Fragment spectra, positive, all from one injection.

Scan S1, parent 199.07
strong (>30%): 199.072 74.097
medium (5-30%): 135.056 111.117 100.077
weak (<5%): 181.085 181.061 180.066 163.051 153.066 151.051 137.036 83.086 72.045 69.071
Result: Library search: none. No confident formula. By mass alone: 100.077 C5H10NO+, 72.045 C3H6NO+. RT = 3.1 min

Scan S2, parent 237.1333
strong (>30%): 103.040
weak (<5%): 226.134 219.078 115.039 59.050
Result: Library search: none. No confident formula. By mass alone: 103.040 C4H7O3+. RT = 3.1 min

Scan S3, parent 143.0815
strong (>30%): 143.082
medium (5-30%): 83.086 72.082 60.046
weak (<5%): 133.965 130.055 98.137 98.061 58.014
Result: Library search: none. No confident formula. By mass alone: 98.061 C5H8NO+, 72.082 C4H10N+. RT = 3.1 min

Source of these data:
Source: Pseudomonas_sp
Mass spectrometer: Q Exactive
Study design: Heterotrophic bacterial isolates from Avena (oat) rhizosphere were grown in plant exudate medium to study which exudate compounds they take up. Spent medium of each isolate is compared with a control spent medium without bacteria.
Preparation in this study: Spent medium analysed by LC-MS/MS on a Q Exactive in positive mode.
Strain: URHB0015
Treatment: bacterial isolate incubation in plant exudates
Material: spent medium
Method: Q Exactive, positive mode, LC-MS/MS
Title: Avena isolates exudates uptake
Tags: Avena, isolates, exudates, uptake
Repository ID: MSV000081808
